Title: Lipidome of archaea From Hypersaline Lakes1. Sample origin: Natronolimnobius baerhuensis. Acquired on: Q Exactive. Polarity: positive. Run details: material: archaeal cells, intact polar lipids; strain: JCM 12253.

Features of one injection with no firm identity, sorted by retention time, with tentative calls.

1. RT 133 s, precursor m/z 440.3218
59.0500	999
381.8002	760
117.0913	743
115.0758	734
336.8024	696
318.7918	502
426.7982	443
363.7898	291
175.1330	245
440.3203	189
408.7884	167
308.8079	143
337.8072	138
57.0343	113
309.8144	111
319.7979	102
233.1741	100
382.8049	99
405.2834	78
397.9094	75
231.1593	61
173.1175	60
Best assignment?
By mass alone: 173.1175 C9H17O3+, 117.0913 C6H13O2+, 115.0758 C6H11O2+.

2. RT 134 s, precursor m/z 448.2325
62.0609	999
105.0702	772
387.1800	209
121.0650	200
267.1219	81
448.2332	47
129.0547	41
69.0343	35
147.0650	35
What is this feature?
By mass alone: 121.0650 C8H9O+, 105.0702 C8H9+.

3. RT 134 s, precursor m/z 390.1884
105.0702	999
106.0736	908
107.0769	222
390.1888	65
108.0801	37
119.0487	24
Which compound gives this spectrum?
Ranked ion formulas (unconfirmed): C17H32N3O3S2+ 0.11. By mass alone: 105.0702 C8H9+.

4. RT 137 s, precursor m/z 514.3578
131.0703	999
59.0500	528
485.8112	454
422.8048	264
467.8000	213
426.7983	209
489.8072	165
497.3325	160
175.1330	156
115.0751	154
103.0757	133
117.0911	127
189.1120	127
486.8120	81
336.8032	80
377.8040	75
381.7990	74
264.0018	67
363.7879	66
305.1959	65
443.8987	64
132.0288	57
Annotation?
Losses from the precursor: NH3 to 497.3325. By mass alone: 117.0911 C6H13O2+, 103.0757 C5H11O2+.

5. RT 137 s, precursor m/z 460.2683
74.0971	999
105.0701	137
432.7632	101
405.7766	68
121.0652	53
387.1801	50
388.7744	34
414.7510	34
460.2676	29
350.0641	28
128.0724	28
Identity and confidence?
By mass alone: 121.0652 C8H9O+, 105.0701 C8H9+, 74.0971 C4H12N+.

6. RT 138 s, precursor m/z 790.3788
105.0702	999 <C8H9+>
387.1802	741
121.0649	320 <C8H9O+>
267.1232	136 <C14H19O5+>
147.0651	72 <C6H11O4+>
119.0499	44 <C8H7O+>
404.2056	42
121.0570	41
281.1024	36
453.8954	31
69.0342	30
443.6881	26
110.9974	24
207.1282	24
115.9982	23
194.1601	22
116.0062	21
105.9536	21
70.9954	20
What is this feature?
Likely formula C22H26O6 ([2M+NH4]+, ion C44H56NO12+). This ion alone may not settle the call. (p = 0.80)

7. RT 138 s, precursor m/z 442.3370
59.0500	999 <C3H7O+>
117.0913	699 <C6H13O2+>
425.3108	370
175.1330	326 <C9H19O3+>
233.1747	151
57.0344	64 <C3H5O+>
115.0756	52 <C6H11O2+>
442.3369	45 <C21H48NO8+ precursor>
99.0809	45 <C6H11O+>
251.1856	40 <C12H27O5+>
291.2168	32
101.0961	30
309.2266	21
Annotation?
Likely PPG (7), CC(O)COC(C)COC(C)COC(C)COC(C)COC(C)COC(C)CO (C21H44O8, [M+NH4]+). Class: Organooxygen compounds. (p = 0.86).
Possible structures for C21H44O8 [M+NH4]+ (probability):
- PPG (7), CC(O)COC(C)COC(C)COC(C)COC(C)COC(C)COC(C)CO, p=0.86
- CC(O)COCC(C)OCC(C)OCC(C)OCC(C)OCC(C)OCC(C)O, p=0.03
- none of these, p=0.11

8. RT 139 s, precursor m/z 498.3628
59.0500	999 <C3H7O+>
117.0911	728 <C6H13O2+>
115.0755	719 <C6H11O2+>
498.3632	328 <C24H52NO9+ precursor>
175.1329	310 <C9H19O3+>
233.1747	162
57.0344	106 <C3H5O+>
173.1172	69 <C9H17O3+>
325.6695	60
231.1590	59
207.2389	57
451.8225	55
444.3051	55
101.0960	51 <C6H13O+>
99.0813	51 <C6H11O+>
390.8615	50
247.2972	50
291.2150	47
197.2120	44
280.0893	44
84.9753	42
406.7897	40
Annotation?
Likely formula C24H48O9 ([M+NH4]+, ion C24H52NO9+). Class: Organooxygen compounds. (p = 0.86)

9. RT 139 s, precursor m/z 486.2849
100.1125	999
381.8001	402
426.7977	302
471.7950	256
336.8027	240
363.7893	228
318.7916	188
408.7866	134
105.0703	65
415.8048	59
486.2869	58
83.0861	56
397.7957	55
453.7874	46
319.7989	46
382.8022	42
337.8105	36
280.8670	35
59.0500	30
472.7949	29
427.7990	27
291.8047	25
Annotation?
Best ion formula, uncertain: C28H40NO6+. Much of the strong signal is not assigned to this ion.

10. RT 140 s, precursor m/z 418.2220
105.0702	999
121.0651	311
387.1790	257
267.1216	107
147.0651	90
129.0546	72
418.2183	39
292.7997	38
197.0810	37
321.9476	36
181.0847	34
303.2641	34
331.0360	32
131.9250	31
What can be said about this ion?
By mass alone: 121.0651 C8H9O+, 105.0702 C8H9+.

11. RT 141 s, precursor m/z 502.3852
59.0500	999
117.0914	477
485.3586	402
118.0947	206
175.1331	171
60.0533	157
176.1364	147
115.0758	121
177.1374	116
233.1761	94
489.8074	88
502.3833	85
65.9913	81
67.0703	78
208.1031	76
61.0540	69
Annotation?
By mass alone: 117.0914 C6H13O2+, 115.0758 C6H11O2+.

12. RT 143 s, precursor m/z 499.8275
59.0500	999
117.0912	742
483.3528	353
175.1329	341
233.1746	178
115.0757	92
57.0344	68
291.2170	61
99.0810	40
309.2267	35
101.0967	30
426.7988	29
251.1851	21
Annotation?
By mass alone: 117.0912 C6H13O2+, 115.0757 C6H11O2+.

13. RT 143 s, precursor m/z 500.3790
59.0500	999 <C3H7O+>
117.0913	730 <C6H13O2+>
175.1330	353 <C9H19O3+>
483.3527	331
233.1748	161 <C12H25O4+>
500.3798	92 <C24H54NO9+ precursor>
57.0344	75 <C3H5O+>
115.0756	72 <C6H11O2+>
291.2164	63
101.0965	35
99.0810	34
251.1849	30
309.2271	30
What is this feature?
[M+NH4]+ of C24H50O9; best candidate, uncertain: PPG (8), CC(O)COC(C)COC(C)COC(C)COC(C)COC(C)COC(C)COC(C)CO. Class: Organooxygen compounds. (p = 0.51).
Possible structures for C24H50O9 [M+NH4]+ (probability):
- PPG (8), CC(O)COC(C)COC(C)COC(C)COC(C)COC(C)COC(C)COC(C)CO, p=0.51
- CC(O)COC(C)COC(C)COC(C)COCC(C)OCC(C)OCC(C)OCC(C)O, p=0.06
- none of these, p=0.43

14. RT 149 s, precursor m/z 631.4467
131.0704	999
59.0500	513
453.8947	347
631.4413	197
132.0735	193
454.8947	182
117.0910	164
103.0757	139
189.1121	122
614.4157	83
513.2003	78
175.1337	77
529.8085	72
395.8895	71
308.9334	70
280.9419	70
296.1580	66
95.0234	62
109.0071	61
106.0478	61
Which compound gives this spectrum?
Likely formula C30H60O12 ([M+NH4]+, ion C30H64NO12+). What was isolated is the M+1 isotope of that ion. (p = 0.88)

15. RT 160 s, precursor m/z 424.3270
57.0344	999 <C3H5O+>
157.1224	890 <C9H17O2+>
59.0500	660 <C3H7O+>
407.2993	510
117.0912	470 <C6H13O2+>
99.0807	387 <C6H11O+>
175.1329	226 <C9H19O3+>
115.0756	172 <C6H11O2+>
379.8051	136
233.1755	104 <C12H25O4+>
361.7943	94
424.3252	94 <C21H46NO7+ precursor>
215.1642	93 <C12H23O3+>
334.8080	92
159.1379	66 <C9H19O2+>
407.0277	59
67.9644	52
101.0975	48 <C6H13O+>
266.2206	48
108.0216	47
86.8730	45
67.9200	41
Annotation?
[M+NH4]+ of C21H42O7; best candidate, uncertain: C=CCOCC(C)OCC(C)OCC(C)OCC(C)OCC(C)OCC(C)O. Class: Organooxygen compounds. (p = 0.57).
Possible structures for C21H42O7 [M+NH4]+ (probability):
- C=CCOCC(C)OCC(C)OCC(C)OCC(C)OCC(C)OCC(C)O, p=0.57
- C=CCOC(C)COC(C)COC(C)COC(C)COC(C)COC(C)CO (in silico), p=0.03
- none of these, p=0.40

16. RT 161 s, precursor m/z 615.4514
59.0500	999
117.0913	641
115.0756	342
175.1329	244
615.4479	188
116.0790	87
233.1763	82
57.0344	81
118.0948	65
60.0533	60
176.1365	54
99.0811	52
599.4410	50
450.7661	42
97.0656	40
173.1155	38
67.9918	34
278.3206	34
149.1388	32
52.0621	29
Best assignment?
Likely formula C30H60O11 ([M+NH4]+, ion C30H64NO11+). Class: Organooxygen compounds. What was isolated is the M+1 isotope of that ion. (p = 0.87)

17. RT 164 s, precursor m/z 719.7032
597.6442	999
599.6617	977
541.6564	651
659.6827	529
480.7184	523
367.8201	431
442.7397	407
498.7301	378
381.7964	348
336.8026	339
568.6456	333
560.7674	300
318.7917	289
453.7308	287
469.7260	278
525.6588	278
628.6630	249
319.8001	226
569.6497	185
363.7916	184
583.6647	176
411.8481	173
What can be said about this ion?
Losses from the precursor: C2H4O2 to 659.6827.

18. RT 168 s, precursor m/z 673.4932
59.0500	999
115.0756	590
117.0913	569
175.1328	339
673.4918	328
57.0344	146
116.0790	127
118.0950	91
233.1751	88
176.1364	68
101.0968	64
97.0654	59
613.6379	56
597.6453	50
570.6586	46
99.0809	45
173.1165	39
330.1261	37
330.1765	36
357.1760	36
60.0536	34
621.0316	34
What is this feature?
Likely formula C33H66O12 ([M+NH4]+, ion C33H70NO12+). Class: Organooxygen compounds. What was isolated is the M+1 isotope of that ion. (p = 0.88)

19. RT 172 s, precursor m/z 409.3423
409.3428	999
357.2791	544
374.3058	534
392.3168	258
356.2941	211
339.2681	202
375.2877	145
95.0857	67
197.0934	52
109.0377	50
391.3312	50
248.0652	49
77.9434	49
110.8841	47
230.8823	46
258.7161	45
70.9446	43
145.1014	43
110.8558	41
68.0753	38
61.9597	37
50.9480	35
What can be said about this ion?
Ranked ion formulas (unconfirmed): C24H45N2O3+ 0.82. If right, neutral C24H44N2O3, [M+H]+. Under C24H45N2O3+: assigned ions: 392.3168 C24H42NO3+, 374.3058 C24H40NO2+, 197.0934 C9H13N2O3+, 145.1014 C11H13+, 95.0857 C7H11+. Losses from the precursor: NH3 to 392.3168, H2O + NH3 to 374.3058.

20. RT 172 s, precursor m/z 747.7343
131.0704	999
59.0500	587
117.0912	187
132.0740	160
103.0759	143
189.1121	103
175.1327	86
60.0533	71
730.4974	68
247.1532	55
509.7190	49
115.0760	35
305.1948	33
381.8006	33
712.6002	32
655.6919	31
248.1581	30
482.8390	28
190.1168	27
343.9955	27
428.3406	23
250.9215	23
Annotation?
By mass alone: 131.0704 C6H11O3+, 117.0912 C6H13O2+, 103.0759 C5H11O2+.

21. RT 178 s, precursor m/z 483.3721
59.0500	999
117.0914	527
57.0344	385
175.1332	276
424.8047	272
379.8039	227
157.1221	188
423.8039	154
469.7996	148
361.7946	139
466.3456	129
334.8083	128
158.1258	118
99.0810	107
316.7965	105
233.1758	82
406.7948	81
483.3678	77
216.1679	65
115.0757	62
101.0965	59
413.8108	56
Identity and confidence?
Likely formula C24H48O8 ([M+NH4]+, ion C24H52NO8+). What was isolated is the M+1 isotope of that ion. (p = 0.89)

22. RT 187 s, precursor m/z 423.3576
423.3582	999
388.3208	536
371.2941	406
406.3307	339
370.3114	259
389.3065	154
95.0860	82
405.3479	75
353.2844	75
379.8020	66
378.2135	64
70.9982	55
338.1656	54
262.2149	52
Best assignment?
Losses from the precursor: H2O to 405.3479, H2O + NH3 to 388.3208. By mass alone: 95.0860 C7H11+.
